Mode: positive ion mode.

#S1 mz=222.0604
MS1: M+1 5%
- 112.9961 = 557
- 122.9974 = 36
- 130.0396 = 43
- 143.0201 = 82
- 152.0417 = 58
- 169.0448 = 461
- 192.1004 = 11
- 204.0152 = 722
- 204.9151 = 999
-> Ion formula probably C7H12NO7+. A better scan would help confirm this. Much of the strong signal is not assigned to this ion. Retention 14.7 min. CE 35.

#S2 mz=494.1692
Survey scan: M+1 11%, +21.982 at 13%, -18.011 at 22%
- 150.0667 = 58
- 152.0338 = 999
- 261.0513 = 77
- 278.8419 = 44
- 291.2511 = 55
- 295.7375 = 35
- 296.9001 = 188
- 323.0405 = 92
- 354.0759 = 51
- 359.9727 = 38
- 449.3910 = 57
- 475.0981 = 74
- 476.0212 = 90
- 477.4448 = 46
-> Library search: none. Candidate ion formulas, none certain: C27H26F2N3O2S+ 0.17. Retention 14.8 min. CE 35.

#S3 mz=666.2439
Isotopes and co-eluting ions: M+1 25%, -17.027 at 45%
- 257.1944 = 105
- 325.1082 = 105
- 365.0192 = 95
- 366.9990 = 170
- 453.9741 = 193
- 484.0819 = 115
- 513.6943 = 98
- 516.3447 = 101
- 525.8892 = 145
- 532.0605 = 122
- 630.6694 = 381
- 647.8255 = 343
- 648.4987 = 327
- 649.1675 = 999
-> Ion formula probably C24H44NO20+. Much of the strong signal is not assigned to this ion. Retention 15.0 min. CE 35.

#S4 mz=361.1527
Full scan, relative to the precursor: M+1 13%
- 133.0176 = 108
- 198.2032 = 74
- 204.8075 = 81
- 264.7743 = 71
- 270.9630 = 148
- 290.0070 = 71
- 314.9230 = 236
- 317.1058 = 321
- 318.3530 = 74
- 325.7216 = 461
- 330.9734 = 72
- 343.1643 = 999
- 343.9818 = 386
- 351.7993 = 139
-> Ion formula probably C12H26NO11+. The selected precursor is its M+1 isotope peak. Retention 15.2 min. CE 35.

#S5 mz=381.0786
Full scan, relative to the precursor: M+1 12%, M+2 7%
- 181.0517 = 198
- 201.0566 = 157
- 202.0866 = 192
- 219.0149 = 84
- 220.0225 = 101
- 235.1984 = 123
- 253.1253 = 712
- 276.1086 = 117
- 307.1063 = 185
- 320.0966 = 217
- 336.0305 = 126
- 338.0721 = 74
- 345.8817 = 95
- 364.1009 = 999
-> Ion formula probably C12H22KO11+. This ion alone may not settle the call. Much of the strong signal is not assigned to this ion. Retention 15.2 min. CE 35.

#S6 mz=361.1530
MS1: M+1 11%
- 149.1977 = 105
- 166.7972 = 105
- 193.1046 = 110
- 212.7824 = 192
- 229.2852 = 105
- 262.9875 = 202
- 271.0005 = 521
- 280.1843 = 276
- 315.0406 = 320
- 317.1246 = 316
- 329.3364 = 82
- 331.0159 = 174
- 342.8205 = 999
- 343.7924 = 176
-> Ion formula probably C12H26NO11+. The selected precursor is its M+1 isotope peak. Retention 15.3 min. CE 35.

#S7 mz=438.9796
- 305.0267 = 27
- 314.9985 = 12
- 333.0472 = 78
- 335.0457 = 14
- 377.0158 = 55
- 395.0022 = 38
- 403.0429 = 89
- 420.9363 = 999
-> Reads as inorganic or metal-containing ion. A better scan would help confirm this. Retention 15.3 min. CE 35.

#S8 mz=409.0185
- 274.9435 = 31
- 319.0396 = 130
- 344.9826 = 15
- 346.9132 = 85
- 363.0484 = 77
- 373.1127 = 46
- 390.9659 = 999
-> Reads as inorganic or metal-containing ion. The spectrum may be mixed. Retention 15.3 min. CE 35.

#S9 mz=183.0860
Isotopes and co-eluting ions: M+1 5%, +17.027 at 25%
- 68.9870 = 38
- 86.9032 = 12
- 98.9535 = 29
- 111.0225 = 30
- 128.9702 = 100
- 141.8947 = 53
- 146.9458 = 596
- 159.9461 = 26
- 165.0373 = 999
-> Ion formula probably C6H15O6+. Much of the strong signal is not assigned to this ion. Retention 15.4 min. CE 35.

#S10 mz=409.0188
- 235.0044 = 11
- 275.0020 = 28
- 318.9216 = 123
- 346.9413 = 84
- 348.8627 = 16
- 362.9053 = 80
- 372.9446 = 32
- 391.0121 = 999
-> Reads as inorganic or metal-containing ion. A better scan would help confirm this. The spectrum may be mixed. Retention 15.4 min. CE 35.

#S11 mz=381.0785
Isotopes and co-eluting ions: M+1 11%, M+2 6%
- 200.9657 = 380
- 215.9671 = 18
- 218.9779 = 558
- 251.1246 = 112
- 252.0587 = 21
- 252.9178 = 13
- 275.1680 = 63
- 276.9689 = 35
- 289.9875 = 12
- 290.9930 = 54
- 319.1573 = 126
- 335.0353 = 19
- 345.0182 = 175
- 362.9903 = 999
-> Ion formula probably C12H22KO11+. This ion alone may not settle the call. Much of the strong signal is not assigned to this ion. Retention 15.4 min. CE 35.

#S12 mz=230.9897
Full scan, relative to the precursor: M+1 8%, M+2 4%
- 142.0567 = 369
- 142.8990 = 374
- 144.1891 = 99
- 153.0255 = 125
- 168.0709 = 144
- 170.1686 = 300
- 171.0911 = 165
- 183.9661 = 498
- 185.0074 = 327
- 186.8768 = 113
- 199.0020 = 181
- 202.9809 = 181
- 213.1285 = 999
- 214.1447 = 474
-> Ion formula probably C6H8KO7+. This ion alone may not settle the call. Much of the strong signal is not assigned to this ion. Retention 15.4 min. CE 35.

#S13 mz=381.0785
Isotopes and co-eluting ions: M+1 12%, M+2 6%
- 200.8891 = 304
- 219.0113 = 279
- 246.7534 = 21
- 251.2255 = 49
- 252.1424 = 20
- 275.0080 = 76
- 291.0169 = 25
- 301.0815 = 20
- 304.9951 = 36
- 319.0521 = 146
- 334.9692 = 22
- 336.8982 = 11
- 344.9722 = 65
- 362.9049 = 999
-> Ion formula probably C12H22KO11+. This ion alone may not settle the call. Much of the strong signal is not assigned to this ion. Retention 15.4 min. CE 35.

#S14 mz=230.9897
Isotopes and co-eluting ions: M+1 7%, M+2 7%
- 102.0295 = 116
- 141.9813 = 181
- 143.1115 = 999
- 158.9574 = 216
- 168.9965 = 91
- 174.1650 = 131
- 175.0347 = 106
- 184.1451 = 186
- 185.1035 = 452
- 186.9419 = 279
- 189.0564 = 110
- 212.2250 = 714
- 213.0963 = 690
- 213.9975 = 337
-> Ion formula probably C6H8KO7+. This ion alone may not settle the call. Much of the strong signal is not assigned to this ion. Retention 15.5 min. CE 35.

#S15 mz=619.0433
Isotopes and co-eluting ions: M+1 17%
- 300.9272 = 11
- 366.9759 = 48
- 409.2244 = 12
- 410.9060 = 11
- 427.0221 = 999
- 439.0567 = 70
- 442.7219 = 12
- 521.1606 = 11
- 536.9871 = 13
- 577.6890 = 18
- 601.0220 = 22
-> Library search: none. Candidate ion formulas, none certain: C17H26NaO19P2+ 0.52. Top candidate: [M+Na]+ of C17H26O19P2. Retention 15.5 min. CE 35.

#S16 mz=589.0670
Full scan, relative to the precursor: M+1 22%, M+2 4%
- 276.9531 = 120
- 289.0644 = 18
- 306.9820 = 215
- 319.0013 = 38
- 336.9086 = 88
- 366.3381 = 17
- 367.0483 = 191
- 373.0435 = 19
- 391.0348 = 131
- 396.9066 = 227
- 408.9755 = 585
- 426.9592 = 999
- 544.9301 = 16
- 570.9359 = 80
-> Reads as inorganic or metal-containing ion. Retention 15.5 min. CE 35.

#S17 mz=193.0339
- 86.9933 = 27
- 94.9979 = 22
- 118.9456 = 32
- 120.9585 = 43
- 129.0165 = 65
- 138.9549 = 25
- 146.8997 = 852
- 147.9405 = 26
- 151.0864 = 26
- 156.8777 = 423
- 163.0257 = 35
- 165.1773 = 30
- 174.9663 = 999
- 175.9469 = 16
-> Reads as inorganic or metal-containing ion. The spectrum may be mixed. Retention 15.5 min. CE 35.

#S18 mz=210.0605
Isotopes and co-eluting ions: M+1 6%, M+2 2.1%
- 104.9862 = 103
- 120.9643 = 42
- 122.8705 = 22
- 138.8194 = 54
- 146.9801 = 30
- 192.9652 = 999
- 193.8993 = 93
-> Ion formula C6H12NO7+; adduct and structure open. A better scan would help confirm this. Much of the strong signal is not assigned to this ion. Retention 15.6 min. CE 35.

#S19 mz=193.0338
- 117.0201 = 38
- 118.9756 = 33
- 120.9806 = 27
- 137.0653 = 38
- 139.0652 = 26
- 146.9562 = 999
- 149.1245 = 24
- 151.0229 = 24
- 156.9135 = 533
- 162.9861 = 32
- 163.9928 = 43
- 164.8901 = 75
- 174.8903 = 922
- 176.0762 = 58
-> Reads as inorganic or metal-containing ion. The spectrum may be mixed. Retention 15.6 min. CE 35.

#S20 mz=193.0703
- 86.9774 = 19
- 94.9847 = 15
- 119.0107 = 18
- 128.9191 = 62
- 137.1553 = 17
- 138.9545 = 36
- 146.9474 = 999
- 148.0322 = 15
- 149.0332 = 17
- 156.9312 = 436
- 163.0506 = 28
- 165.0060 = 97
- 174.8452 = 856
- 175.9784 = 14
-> Ion formula probably C7H13O6+. A better scan would help confirm this. Much of the strong signal is not assigned to this ion. The spectrum may be mixed. Retention 15.6 min. CE 35.

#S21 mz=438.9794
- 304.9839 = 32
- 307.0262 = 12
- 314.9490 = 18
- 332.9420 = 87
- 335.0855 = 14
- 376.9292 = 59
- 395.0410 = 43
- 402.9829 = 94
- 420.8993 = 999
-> Reads as inorganic or metal-containing ion. Retention 15.7 min. CE 35.

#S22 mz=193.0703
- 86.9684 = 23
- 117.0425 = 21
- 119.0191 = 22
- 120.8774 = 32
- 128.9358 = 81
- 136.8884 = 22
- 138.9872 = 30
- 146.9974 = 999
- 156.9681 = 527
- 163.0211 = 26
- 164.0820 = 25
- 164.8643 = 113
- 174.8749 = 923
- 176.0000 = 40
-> Ion formula probably C7H13O6+. A better scan would help confirm this. Much of the strong signal is not assigned to this ion. The spectrum may be mixed. Retention 15.7 min. CE 35.

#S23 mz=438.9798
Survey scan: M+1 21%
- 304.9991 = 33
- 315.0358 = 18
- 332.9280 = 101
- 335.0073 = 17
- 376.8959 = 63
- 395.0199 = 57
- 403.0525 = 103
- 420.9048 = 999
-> Reads as inorganic or metal-containing ion. Retention 15.8 min. CE 35.

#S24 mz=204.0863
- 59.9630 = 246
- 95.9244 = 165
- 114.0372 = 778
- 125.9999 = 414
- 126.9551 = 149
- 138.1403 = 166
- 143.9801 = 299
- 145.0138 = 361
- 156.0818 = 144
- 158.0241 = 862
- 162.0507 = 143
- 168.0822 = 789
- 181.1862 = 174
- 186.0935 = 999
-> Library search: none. No formula scored well. Precursor loses C3H9N to 145.0138. The spectrum may be mixed. Retention 15.8 min. CE 35.

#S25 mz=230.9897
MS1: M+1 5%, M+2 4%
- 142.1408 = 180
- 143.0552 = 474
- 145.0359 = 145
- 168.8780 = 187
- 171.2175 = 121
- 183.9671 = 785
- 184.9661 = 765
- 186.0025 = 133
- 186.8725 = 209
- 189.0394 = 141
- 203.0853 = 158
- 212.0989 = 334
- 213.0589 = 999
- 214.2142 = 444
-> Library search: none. No formula scored well. Retention 15.8 min. CE 35.

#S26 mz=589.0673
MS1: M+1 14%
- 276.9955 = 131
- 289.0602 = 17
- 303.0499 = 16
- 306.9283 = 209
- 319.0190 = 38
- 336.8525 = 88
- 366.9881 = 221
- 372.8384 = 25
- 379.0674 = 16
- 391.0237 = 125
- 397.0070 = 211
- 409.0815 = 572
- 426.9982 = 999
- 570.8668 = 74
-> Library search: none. Candidate ion formulas, none certain: C14H27N2O19P2+ 0.49. Retention 16.0 min. CE 35.

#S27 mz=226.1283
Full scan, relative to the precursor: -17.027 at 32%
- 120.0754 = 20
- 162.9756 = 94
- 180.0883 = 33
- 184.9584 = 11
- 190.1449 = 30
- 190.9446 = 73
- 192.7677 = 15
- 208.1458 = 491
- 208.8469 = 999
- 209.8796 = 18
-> Ion formula probably C8H20NO6+. A better scan would help confirm this. Much of the strong signal is not assigned to this ion. Retention 16.0 min. CE 35.

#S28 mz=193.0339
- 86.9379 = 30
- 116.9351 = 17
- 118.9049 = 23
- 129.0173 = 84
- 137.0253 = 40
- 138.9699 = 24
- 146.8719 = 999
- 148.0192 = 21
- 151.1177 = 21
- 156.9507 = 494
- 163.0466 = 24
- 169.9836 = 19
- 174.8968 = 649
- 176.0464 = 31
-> Reads as inorganic or metal-containing ion. The spectrum may be mixed. Retention 16.1 min. CE 35.

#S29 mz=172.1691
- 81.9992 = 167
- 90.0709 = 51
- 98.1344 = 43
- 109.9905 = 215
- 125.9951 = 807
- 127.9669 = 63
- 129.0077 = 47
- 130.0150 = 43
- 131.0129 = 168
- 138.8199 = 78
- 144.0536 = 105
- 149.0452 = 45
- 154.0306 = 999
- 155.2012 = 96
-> Ion formula probably C10H22NO+. A better scan would help confirm this. Much of the strong signal is not assigned to this ion. Retention 16.1 min. CE 35.

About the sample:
Listed for the study as a whole: Petroselinum crispum, blank sample
Mass spectrometer: LTQ-FT (Thermo Fisher Scientific)
Sample: cultivar: Paramount; organism: Petroselinum crispum; treatment: greenhouse grown, 34S labeled; tissue: shoot
Project: LC-MS analysis of parsley
Repository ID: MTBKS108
